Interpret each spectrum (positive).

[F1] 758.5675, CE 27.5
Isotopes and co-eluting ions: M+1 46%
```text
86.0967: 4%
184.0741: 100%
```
Likely formula C42H80NO8P ([M+H]+, ion C42H81NO8P+). Class: Glycerophospholipids. Confidence 0.89. tR 8.8 min.
Peaks: 184.0741 C5H15NO4P+

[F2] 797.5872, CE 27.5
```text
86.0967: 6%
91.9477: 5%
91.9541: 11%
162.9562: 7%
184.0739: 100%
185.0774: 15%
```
Ion formula probably C45H83NO8P+. tR 9.0 min.

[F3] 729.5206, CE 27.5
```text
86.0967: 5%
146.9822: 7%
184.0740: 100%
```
Ion formula probably C38H76NNaO8P+. The selected precursor is its M+1 isotope peak. Confidence 0.83. The spectrum may be mixed. tR 8.7 min.

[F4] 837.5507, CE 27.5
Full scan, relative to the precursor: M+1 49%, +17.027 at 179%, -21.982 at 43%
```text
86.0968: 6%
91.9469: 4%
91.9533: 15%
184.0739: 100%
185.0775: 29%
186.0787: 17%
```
A weak lead: PS 40:6, C46H78NO10P, [M+H]+. The selected precursor is its M+1 isotope peak. Confidence 0.67. tR 9.5 min.

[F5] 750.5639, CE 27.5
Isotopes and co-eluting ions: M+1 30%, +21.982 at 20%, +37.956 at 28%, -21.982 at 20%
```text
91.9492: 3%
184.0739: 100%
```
The ion is C40H81NO9P+. Confidence 1.00. tR 7.9 min.
Peaks: 184.0739 C5H15NO4P+

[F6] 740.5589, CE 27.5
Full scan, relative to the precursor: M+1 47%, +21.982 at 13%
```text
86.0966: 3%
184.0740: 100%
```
A weak lead: PC O-34:4, C42H78NO7P, [M+H]+. Confidence 0.68. tR 8.2 min.
Peaks: 184.0740 C5H15NO4P+

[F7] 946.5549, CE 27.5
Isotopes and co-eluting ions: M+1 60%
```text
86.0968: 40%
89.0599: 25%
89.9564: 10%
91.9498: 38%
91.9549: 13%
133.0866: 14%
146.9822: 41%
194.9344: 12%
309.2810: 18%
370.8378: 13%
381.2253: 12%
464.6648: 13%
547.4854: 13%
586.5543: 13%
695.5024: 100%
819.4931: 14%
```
By mass alone: 89.0599 C4H9O2+, 86.0968 C5H12N+. Commonly read as 89.0599 (polyethylene glycol unit), 86.0968 (leucine or isoleucine immonium), though other structures fit. tR 8.2 min.

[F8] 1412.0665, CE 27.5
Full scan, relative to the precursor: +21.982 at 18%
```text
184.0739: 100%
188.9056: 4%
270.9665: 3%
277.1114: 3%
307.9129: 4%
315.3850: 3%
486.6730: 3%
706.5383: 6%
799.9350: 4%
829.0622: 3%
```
Likely the lipid PC 30:0 (C38H76NO8P, [2M+H]+). Another ion of the same compound would help confirm this. Confidence 0.86. tR 8.7 min.
Peaks: 184.0739 C5H15NO4P+

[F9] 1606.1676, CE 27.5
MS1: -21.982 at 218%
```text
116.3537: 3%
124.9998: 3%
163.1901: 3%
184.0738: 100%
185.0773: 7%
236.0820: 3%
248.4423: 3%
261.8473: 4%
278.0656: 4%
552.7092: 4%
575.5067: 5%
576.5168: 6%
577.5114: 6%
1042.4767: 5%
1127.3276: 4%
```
Likely the lipid PC O-38:6 (C46H82NO7P, [2M+Na]+). Another ion of the same compound would help confirm this. Confidence 0.82. tR 9.6 min.

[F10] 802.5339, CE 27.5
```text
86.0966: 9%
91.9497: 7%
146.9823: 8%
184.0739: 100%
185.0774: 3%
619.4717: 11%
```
Ion formula probably C44H78NNaO8P+. Confidence 0.87. The spectrum may be mixed. tR 8.3 min.
Peaks: 86.0966 C5H12N+; 146.9823 C2H5NaO4P+

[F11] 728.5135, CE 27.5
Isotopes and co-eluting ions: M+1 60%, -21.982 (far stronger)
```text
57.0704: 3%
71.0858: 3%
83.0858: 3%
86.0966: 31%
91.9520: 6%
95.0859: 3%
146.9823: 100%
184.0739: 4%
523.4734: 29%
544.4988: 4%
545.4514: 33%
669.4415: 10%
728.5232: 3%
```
Likely formula C38H76NO8P ([M+Na]+, ion C38H76NNaO8P+). Confidence 0.92. tR 8.5 min.
Peaks: 86.0966 C5H12N+; 146.9823 C2H5NaO4P+; 728.5232 C38H76NNaO8P+ (precursor)

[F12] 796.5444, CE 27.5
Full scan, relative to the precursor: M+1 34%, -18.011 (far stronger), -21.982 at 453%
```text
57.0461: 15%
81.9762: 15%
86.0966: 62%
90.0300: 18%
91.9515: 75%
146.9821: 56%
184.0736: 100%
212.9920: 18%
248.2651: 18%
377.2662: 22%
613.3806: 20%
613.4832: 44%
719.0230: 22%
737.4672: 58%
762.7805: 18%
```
Ion formula probably C42H80NNaO9P+. This spectrum alone may not be enough to confirm it. Confidence 0.69. tR 7.9 min.
Peaks: 86.0966 C5H12N+; 146.9821 C2H5NaO4P+; 212.9920 C6H7NaO5P+; 377.2662 C21H38NaO4+; 613.3806 C31H59NaO8P+

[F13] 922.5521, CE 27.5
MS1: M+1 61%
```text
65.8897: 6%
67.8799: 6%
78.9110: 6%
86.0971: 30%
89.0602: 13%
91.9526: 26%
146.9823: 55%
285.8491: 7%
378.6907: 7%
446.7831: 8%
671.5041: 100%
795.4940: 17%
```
By mass alone: 89.0602 C4H9O2+, 86.0971 C5H12N+. Commonly read as 86.0971 (leucine or isoleucine immonium), though other structures fit. tR 8.2 min.

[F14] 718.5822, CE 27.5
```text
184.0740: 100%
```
Formula candidates: C39H81N3O6P+ (85% of fragment height). The spectrum may be mixed. tR 8.2 min.

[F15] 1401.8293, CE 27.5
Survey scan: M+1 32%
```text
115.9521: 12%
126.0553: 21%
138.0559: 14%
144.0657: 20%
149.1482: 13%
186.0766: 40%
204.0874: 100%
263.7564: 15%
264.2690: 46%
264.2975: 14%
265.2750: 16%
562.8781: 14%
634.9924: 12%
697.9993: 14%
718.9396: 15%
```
[M+H]+ of C67H121N3O27; a weak lead is CCCCCCCCCCCCCC=CC(O)C(COC1OC(CO)C(OC2OC(CO)C(OC3OC(CO)C(O)C(O)C3NC(C)=O)C(OC3(C(=O)O)CC(O)C(NC(=O)CO)C(C(O)C(O)CO)O3)C2O)C(O)C1O)NC(=O)CCCCCCCCCCCCCCCCC or something close to it. The selected precursor is its M+1 isotope peak. Confidence 0.52. tR 8.8 min.

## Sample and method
Source: Mus musculus
Acquired on: Thermo Q Exactive Orbitrap
Study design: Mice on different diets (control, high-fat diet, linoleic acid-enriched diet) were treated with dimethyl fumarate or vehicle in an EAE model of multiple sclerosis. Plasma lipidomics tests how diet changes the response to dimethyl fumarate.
Run details: medium: linoleic acid-enriched diet; material: blood plasma; treatment: vehicle; chromatography: Reversed phase; Thermo Acclaim C30 (150 x 2.1mm,3um); diet: LA
Study: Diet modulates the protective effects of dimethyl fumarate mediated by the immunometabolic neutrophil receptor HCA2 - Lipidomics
